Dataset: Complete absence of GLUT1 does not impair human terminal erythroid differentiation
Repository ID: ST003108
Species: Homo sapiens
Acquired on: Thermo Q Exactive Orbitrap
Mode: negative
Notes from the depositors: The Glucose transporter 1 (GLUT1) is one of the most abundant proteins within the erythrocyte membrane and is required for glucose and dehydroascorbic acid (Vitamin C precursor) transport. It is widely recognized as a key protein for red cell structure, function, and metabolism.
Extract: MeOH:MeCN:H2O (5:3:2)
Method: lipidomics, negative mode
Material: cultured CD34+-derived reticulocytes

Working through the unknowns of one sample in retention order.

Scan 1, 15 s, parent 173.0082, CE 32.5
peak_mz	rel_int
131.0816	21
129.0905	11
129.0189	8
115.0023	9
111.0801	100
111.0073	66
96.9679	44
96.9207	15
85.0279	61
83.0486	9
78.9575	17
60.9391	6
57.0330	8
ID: Not annotated. The spectrum may be mixed.

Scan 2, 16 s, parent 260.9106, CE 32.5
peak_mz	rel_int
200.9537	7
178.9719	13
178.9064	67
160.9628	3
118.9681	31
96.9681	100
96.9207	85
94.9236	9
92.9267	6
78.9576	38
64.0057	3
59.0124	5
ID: Likely inorganic or metal-containing ion. (p = 0.80) The spectrum may be mixed.

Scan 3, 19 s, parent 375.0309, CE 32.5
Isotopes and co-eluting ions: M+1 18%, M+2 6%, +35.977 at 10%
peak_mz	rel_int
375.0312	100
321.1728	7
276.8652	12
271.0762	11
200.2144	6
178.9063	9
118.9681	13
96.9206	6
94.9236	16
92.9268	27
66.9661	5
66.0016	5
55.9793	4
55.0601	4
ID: Likely inorganic or metal-containing ion. (p = 0.65)

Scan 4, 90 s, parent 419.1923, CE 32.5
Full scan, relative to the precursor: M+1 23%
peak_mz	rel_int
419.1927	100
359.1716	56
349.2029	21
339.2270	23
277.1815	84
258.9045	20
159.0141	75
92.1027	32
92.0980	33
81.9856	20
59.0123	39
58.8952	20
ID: Candidate ion formulas, none certain: C21H28FN4O2S- (score 0.72, explains 55%). If right, neutral C21H29FN4O2S, [M-H]-. Under C21H28FN4O2S-: peaks explained: 277.1815 C15H22FN4-, 159.0141 C4H4FN4S-.

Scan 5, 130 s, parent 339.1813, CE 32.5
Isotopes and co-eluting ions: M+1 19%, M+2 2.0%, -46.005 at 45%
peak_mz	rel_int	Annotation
221.1179	100	C13H17O3-
217.1752	10
216.0803	9
197.7707	10
88.8647	10
72.9172	8
59.0123	57
ID: Ion formula probably C18H27O6-. (p = 0.72)

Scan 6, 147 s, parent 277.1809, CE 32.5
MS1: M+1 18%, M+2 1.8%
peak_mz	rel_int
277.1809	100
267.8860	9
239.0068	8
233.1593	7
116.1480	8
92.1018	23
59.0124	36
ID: Ion formula probably C17H25O3-.

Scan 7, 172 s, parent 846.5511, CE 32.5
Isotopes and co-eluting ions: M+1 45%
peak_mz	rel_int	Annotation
799.7747	31
680.3882	31	C33H61O12P-•
548.1776	30
474.3175	32	C21H49NO8P-
309.2075	49
295.7329	32
291.1977	39	C21H25N-•
255.2325	100	C16H31O2-
239.2106	32
152.0577	28
92.1008	66
ID: Ion formula probably C44H81NO12P-. (p = 0.62)

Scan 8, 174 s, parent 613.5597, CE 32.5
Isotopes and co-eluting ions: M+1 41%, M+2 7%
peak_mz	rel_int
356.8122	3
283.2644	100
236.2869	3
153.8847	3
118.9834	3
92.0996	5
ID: Candidate ion formulas, none certain: C38H77O3S- (score 0.08, explains 49%).

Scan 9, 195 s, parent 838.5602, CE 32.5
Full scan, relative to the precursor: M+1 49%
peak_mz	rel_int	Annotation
795.0299	7
309.2796	7	C20H37O2-
303.2326	43	C20H31O2-
301.2174	95	C20H29O2-
284.2665	11
283.2630	13	C18H35O2-
257.2271	19	C19H29-
255.2329	100	C16H31O2-
253.2175	28
168.0416	11	C4H11NO4P-
152.9946	23	C3H6O5P-
92.1026	20
78.9576	18
59.0123	30
ID: Likely the lipid PC 36:5 (C44H78NO8P, [M+CH3COO]-). (p = 0.75)
